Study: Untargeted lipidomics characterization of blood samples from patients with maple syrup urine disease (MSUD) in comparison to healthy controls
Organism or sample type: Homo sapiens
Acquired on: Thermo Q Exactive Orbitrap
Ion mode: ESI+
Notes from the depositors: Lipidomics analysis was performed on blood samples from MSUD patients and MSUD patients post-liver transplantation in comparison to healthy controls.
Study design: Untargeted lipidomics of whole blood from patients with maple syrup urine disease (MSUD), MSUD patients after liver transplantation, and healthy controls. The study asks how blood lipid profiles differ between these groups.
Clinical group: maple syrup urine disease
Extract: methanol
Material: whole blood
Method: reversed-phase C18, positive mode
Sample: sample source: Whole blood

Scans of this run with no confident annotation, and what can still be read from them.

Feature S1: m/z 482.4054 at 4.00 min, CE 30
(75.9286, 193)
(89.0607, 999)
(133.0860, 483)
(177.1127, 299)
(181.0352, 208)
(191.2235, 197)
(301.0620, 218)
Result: C25H56NO7+; most likely C25H52O7 as [M+NH4]+. No structure assigned. Class: Organooxygen compounds. (p = 0.89).
Candidates for C25H52O7 [M+NH4]+, with the chance of each: CCCCCCCCCCCCCOCCOCCOCCOCCOCCOCCO (19%) | something else (81%)

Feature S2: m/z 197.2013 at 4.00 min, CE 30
(71.0865, 185) <C5H11+>
(88.1126, 79) <C5H14N+>
(95.0862, 105) <C7H11+>
(98.0970, 160) <C6H12N+>
(100.1124, 232) <C6H14N+>
(100.1346, 74)
(127.1234, 84) <C7H15N2+>
(150.0517, 82)
(165.8179, 72)
(179.1542, 137)
(197.2012, 999) <C12H25N2+ precursor>
Result: Best ion formula, uncertain: C12H25N2+. (p = 0.82)

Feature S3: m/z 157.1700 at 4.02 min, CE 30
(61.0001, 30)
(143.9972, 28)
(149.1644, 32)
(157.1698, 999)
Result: Best ion formula, uncertain: C9H21N2+. A better scan would help confirm this.

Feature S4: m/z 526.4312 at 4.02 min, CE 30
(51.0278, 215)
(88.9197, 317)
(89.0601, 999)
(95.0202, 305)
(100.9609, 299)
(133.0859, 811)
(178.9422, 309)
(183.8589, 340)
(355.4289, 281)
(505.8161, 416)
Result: Composition C27H60NO8+; not identified further. A better scan would help confirm this.

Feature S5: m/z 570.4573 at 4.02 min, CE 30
(74.9794, 184)
(85.1020, 193) <C6H13+>
(89.0604, 999) <C4H9O2+>
(111.0978, 186)
(133.0857, 401) <C6H13O3+>
(351.2772, 213) <C18H39O6+>
(525.7999, 231)
Result: Best ion formula, uncertain: C29H64NO9+. (p = 0.59)

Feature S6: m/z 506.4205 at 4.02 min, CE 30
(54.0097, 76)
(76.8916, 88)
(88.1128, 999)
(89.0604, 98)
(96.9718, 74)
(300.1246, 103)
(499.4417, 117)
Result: Formula candidates: C31H56NO4+ (56% of fragment height).

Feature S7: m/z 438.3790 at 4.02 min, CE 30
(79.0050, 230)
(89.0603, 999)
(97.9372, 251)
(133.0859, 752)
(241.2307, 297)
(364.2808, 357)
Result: C23H52NO6+; most likely C23H48O6 as [M+NH4]+. No structure assigned. Class: Organooxygen compounds. A better scan would help confirm this. (p = 0.88).
Candidates for C23H48O6 [M+NH4]+, with the chance of each: 2-[2-[2-[2-(2-tridecoxyethoxy)ethoxy]ethoxy]ethoxy]ethanol, CCCCCCCCCCCCCOCCOCCOCCOCCOCCO (15%) | CCCCCCCCCCCC(C)OCCOCCOCCOCCOCCO (in silico) (11%) | something else (74%)

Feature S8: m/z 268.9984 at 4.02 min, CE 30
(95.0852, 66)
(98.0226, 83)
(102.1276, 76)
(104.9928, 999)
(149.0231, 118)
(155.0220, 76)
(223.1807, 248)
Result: No confident match or formula. The spectrum may be mixed.

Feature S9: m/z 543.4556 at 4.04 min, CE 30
(59.9437, 78)
(76.8731, 86)
(102.1282, 999) <C6H16N+>
(157.1901, 96)
(390.6905, 101)
(439.7101, 115)
Result: Best ion formula, uncertain: C27H63N2O8+. This ion alone may not settle the call. (p = 0.79)

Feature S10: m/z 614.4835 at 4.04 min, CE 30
(89.0602, 999) <C4H9O2+>
(91.0699, 330)
(133.0860, 649) <C6H13O3+>
(356.3077, 357)
Result: Tentatively CCCCCCCCCCCCCOCCOCCOCCOCCOCCOCCOCCOCCOCCO or a related isomer (C31H64O10, [M+NH4]+). (p = 0.51).
Candidates for C31H64O10 [M+NH4]+, with the chance of each: CCCCCCCCCCCCCOCCOCCOCCOCCOCCOCCOCCOCCOCCO (35%) | CCCCCCCOCCOCCOCCOCCOCCOCCOCCOCCOCCOCCCCCC (3%) | something else (62%)

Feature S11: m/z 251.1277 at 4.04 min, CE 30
(59.0500, 374) <C3H7O+>
(59.0526, 71)
(59.0660, 68)
(92.8913, 91)
(149.0236, 999) <C8H5O3+>
(218.1582, 88)
Result: C14H19O4+; most likely C14H18O4 as [M+H]+. No structure assigned. Class: Benzene and substituted derivatives. A better scan would help confirm this. (p = 0.93) The spectrum may be mixed.
Candidates for C14H18O4 [M+H]+, with the chance of each: Dipropyl phthalate, CCCOC(=O)c1ccccc1C(=O)OCCC (13%) | 2-O-butyl 1-O-ethyl benzene-1,2-dicarboxylate, CCCCOC(=O)c1ccccc1C(=O)OCC (6%) | Diisopropyl phthalate, CC(C)OC(=O)c1ccccc1C(=O)OC(C)C (3%) | something else (78%)

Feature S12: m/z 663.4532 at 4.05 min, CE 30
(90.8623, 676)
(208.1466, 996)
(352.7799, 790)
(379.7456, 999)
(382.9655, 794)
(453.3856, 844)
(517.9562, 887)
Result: Composition C42H64O4P+; not identified further. A better scan would help confirm this. Much of the strong signal is not assigned to this ion.

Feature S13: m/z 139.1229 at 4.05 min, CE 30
(83.0610, 28) <C4H7N2+>
(109.0766, 17) <C6H9N2+>
(110.0844, 55)
(124.0997, 5)
(139.1229, 999) <C8H15N2+ precursor>
Result: C8H15N2+; most likely C8H14N2 as [M+H]+. No structure assigned. (p = 0.81)

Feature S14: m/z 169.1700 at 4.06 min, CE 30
(57.0708, 80) <C4H9+>
(69.0707, 69) <C5H9+>
(71.0863, 45) <C5H11+>
(72.0816, 68) <C4H10N+>
(81.0705, 40) <C6H9+>
(84.0816, 171) <C5H10N+>
(86.0972, 376) <C5H12N+>
(100.1124, 46) <C6H14N+>
(109.0652, 167)
(111.0441, 23)
(113.1076, 39) <C6H13N2+>
(123.0806, 70)
(124.0845, 42)
(169.1700, 999) <C10H21N2+ precursor>
Result: C10H21N2+; most likely C10H20N2 as [M+H]+. No structure assigned. (p = 0.73)

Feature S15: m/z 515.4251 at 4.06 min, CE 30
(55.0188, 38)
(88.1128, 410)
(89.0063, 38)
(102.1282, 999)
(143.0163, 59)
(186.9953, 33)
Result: Formula candidates: C29H59N2O3S+ (87% of fragment height).

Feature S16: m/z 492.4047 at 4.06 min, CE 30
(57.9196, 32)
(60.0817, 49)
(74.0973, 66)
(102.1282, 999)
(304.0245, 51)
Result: Best ion formula, uncertain: C30H54NO4+. A better scan would help confirm this. (p = 0.80)

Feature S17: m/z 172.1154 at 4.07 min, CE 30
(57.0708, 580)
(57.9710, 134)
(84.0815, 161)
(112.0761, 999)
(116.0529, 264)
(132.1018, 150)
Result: No annotation. The spectrum may be mixed.

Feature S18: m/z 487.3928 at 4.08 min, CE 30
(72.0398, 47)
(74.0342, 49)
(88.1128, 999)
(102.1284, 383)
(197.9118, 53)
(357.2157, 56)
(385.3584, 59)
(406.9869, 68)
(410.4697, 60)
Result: No confident match or formula.

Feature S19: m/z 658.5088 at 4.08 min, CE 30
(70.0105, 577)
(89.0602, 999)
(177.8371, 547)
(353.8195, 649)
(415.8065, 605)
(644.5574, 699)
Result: Best ion formula, uncertain: C33H72NO11+. A better scan would help confirm this. Much of the strong signal is not assigned to this ion.

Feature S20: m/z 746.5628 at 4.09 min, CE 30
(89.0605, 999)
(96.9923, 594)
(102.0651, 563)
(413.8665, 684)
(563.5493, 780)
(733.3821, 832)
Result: Best ion formula, uncertain: C37H80NO13+. A better scan would help confirm this.

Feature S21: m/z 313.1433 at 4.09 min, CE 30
(50.9874, 123)
(91.0549, 999) <C7H7+>
(149.0235, 218) <C8H5O3+>
(237.9172, 138)
(277.9276, 126)
Result: Likely Benzyl butyl phthalate, CCCCOC(=O)c1ccccc1C(=O)OCc1ccccc1 or a close isomer (C19H20O4, [M+H]+). Class: Benzene and substituted derivatives. (p = 0.71).
Candidates for C19H20O4 [M+H]+, with the chance of each: Benzyl butyl phthalate, CCCCOC(=O)c1ccccc1C(=O)OCc1ccccc1 (71%) | 4-O-benzyl 1-O-butyl benzene-1,4-dicarboxylate, CCCCOC(=O)c1ccc(C(=O)OCc2ccccc2)cc1 (5%) | 4-(5-phenylpentoxycarbonyl)benzoic acid, O=C(O)c1ccc(C(=O)OCCCCCc2ccccc2)cc1 (5%) | something else (19%)

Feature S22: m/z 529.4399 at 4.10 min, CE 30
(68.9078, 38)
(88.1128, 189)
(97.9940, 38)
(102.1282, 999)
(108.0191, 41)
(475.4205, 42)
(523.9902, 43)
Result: No annotation.

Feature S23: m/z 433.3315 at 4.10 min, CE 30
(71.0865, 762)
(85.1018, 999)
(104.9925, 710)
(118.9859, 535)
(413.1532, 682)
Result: Best ion formula, uncertain: C27H45O4+. Much of the strong signal is not assigned to this ion.

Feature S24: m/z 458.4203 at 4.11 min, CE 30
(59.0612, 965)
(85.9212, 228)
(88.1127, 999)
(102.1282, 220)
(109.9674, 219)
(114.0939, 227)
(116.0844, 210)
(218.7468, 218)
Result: Not annotated.

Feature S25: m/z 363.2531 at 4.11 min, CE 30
(57.0709, 999) <C4H9+>
(95.0474, 177)
(149.0235, 670) <C8H5O3+>
(181.9954, 214)
(239.2108, 201)
(267.0411, 242)
(280.7019, 231)
Result: Tentatively Diheptyl phthalate, CCCCCCCOC(=O)c1ccccc1C(=O)OCCCCCCC or a related isomer (C22H34O4, [M+H]+). Class: Benzene and substituted derivatives. (p = 0.59).
Candidates for C22H34O4 [M+H]+, with the chance of each: Diisoheptyl phthalate, CC(C)CCCCOC(=O)c1ccccc1C(=O)OCCCCC(C)C (25%) | Diheptyl phthalate, CCCCCCCOC(=O)c1ccccc1C(=O)OCCCCCCC (10%) | something else (65%)

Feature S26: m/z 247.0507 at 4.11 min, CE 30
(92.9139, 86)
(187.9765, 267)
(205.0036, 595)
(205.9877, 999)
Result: Reads as inorganic or metal-containing ion. (p = 0.80)

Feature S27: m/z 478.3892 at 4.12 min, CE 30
(88.1128, 999) <C5H14N+>
(102.1282, 99) <C6H16N+>
Result: Composition C29H52NO4+; not identified further. A better scan would help confirm this. (p = 0.95)

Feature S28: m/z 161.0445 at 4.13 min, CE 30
(69.0343, 307) <C4H5O+>
(80.1027, 78)
(97.0290, 259) <C5H5O2+>
(101.0965, 92)
(113.0237, 999) <C5H5O3+>
(125.0230, 112) <C6H5O3+>
Result: Best ion formula, uncertain: C6H9O5+. (p = 0.88).
Candidates for C6H8O5 [M+H]+, with the chance of each: 2-(1,2-dihydroxyethyl)-4-hydroxy-2H-furan-5-one, O=C1OC(C(O)CO)C=C1O (13%) | 2-[(1S)-1,2-dihydroxyethyl]-3-hydroxy-2H-furan-5-one, O=C1C=C(O)C(C(O)CO)O1 (5%) | something else (82%)

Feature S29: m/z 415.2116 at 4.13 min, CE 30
(59.0612, 263)
(70.9244, 133)
(75.0651, 155)
(119.0861, 999) <C9H11+>
(134.9372, 142)
(159.9494, 175)
Result: Best ion formula, uncertain: C24H31O6+. A better scan would help confirm this. (p = 0.74).
Candidates, with the chance of each: Schizandrin, COc1cc2c(c(OC)c1OC)-c1c(cc(OC)c(OC)c1OC)CC(C)(O)C(C)C2 as [M+H-H2O]+ (30%) | Dimethyldibenzylidene sorbitol, Cc1ccc(C2OC3COC(c4ccc(C)c(C)c4)OC3C(C(O)CO)O2)cc1C as [M+H]+ (4%) | something else (66%)
